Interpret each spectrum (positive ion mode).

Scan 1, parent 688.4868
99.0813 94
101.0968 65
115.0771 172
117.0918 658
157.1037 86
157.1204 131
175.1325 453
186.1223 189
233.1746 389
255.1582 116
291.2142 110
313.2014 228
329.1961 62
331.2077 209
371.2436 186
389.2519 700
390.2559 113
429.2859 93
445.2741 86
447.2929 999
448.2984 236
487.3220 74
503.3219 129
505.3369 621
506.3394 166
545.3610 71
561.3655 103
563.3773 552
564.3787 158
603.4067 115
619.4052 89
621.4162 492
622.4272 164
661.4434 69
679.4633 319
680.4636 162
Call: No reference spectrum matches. No formula scored well. Fragments with one fitting formula: 117.0918 C6H13O2+, 101.0968 C6H13O+, 99.0813 C6H11O+. tR 565 s.

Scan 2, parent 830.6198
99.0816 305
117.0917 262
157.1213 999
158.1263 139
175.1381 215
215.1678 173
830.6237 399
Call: Ion formula probably C42H88NO14+. The call may need more than this one scan. tR 502 s.

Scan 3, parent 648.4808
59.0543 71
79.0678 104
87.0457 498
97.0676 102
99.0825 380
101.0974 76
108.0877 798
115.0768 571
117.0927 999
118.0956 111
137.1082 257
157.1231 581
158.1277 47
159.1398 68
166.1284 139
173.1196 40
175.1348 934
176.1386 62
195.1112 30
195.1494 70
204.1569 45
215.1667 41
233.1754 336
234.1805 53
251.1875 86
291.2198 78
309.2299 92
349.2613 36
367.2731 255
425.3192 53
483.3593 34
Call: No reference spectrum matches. No formula scored well. Fragments with one fitting formula: 157.1231 C9H17O2+, 137.1082 C8H13N2+. tR 557 s.

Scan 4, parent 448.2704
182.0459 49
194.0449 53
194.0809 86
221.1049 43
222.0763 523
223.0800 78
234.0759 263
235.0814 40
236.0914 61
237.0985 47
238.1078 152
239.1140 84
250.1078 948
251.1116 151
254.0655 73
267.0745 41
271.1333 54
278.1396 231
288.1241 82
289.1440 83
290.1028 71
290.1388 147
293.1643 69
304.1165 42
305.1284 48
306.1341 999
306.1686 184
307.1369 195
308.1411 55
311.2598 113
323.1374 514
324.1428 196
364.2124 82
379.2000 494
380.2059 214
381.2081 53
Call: Ion formula probably C25H38NO6+. A better scan would help confirm this. tR 388 s.

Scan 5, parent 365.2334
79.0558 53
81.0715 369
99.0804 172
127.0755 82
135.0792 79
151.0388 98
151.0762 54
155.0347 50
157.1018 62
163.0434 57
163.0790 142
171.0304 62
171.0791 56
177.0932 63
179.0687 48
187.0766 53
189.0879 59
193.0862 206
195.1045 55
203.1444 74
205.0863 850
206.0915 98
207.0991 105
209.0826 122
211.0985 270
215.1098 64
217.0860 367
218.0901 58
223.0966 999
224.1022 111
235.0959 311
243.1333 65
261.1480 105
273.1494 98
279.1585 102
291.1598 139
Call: C21H33O5+; most likely C21H32O5 as [M+H]+. No structure assigned. tR 431 s.
Ranked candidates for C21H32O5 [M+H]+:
- CC(C)=CCC1=C(O)C(O)(CCC(C)C)C(=O)C(C(=O)CC(C)C)=C1O, p=0.28
- CC(C)=CCC(O)C1(O)C(O)=C(C(=O)CC(C)C)C(=O)C1CC=C(C)C, p=0.18
- CCC(C)C(=O)C1C(=O)C(CC=C(C)C)C(O)C(O)(CC=C(C)C)C1=O, p=0.04
- none of these, p=0.50

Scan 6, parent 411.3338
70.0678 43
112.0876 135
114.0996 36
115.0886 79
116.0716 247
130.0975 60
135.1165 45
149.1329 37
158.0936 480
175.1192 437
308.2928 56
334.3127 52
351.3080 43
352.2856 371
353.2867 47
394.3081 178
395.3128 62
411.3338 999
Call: Tentatively the lipid FA 16:1 amide of arginine (C22H42N4O3, [M+H]+). tR 387 s.

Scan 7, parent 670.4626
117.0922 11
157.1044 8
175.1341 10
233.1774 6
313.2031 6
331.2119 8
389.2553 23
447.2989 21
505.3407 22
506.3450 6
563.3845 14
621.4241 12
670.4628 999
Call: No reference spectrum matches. Tentative formulas, best first: C35H64N3O9+ 0.09. tR 557 s.

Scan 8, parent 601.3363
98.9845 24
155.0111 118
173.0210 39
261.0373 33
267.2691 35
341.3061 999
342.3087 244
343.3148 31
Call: Likely the lipid LPI 18:0 (C27H53O12P, [M+H]+). tR 442 s.

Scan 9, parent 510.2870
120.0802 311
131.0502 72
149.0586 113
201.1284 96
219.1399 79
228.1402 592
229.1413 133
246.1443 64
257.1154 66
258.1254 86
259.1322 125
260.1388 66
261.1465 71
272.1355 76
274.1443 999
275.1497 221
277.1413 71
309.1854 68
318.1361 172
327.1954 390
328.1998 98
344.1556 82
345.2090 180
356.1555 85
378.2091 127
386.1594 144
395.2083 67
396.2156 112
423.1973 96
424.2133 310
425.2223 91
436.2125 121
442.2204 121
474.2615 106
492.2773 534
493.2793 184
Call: Ion formula probably C30H40NO6+. tR 427 s.

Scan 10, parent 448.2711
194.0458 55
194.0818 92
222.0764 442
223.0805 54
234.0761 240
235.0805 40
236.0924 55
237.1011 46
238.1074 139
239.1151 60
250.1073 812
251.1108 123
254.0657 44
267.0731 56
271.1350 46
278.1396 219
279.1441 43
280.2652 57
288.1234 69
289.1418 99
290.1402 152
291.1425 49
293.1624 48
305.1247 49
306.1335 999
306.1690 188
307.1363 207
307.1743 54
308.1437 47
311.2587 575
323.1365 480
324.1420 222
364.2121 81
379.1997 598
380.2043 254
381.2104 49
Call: Ion formula probably C25H38NO6+. A better scan would help confirm this. tR 387 s.

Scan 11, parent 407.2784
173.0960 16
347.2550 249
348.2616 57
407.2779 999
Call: Ion formula probably C22H40NaO5+. A better scan would help confirm this. tR 483 s.

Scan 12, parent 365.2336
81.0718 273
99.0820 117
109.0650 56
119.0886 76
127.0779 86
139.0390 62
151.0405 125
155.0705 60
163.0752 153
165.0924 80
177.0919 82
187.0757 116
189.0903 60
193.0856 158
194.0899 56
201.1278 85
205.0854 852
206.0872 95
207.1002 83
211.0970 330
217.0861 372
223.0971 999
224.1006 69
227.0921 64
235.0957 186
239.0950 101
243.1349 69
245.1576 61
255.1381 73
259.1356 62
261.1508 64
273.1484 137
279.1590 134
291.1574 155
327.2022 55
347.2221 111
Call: C21H33O5+; most likely C21H32O5 as [M+H]+. No structure assigned. tR 430 s.
Ranked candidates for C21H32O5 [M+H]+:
- CC(C)=CCC1=C(O)C(O)(CCC(C)C)C(=O)C(C(=O)CC(C)C)=C1O, p=0.28
- CC(C)=CCC(O)C1(O)C(O)=C(C(=O)CC(C)C)C(=O)C1CC=C(C)C, p=0.18
- CCC(C)C(=O)C1C(=O)C(CC=C(C)C)C(O)C(O)(CC=C(C)C)C1=O, p=0.04
- none of these, p=0.50

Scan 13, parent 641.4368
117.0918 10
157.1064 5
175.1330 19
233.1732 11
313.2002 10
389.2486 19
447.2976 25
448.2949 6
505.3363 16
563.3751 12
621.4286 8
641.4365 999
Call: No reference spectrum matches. No formula scored well. Neutral losses: HF to 621.4286. Fragments with one fitting formula: 117.0918 C6H13O2+. tR 543 s.

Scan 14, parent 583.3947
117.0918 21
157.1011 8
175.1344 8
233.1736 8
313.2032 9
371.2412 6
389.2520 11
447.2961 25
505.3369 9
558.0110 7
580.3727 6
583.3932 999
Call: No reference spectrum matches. No formula scored well. Fragments with one fitting formula: 157.1011 C12H13+, 117.0918 C6H13O2+. tR 518 s.

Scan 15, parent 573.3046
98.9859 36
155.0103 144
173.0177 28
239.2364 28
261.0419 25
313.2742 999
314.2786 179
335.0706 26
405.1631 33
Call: Likely the lipid LPI 16:0 (C25H49O12P, [M+H]+). tR 407 s.

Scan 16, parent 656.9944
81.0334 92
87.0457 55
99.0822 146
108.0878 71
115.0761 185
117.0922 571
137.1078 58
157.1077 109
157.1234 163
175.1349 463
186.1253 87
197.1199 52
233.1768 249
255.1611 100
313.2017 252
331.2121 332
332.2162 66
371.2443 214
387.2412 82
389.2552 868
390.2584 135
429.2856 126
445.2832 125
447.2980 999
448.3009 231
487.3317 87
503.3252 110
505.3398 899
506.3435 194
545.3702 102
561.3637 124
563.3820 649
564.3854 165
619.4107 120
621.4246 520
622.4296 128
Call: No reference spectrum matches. No formula scored well. Fragments with one fitting formula: 157.1234 C9H17O2+, 137.1078 C8H13N2+, 115.0761 C6H11O2+. tR 559 s.

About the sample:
Source given for the study: food fermentation metagenome
MS platform: maXis
Preparation in this study: Standard ethanol extraction; C18 reversed-phase UHPLC, Bruker maXis Impact QTOF, positive polarity LC-MS/MS.
Material: European Ale Yeast
Food category: Yeast
Method: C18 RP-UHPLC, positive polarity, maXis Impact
Extract: ethanol
Study: GFOP - Food - Plate18 fermentedLQ
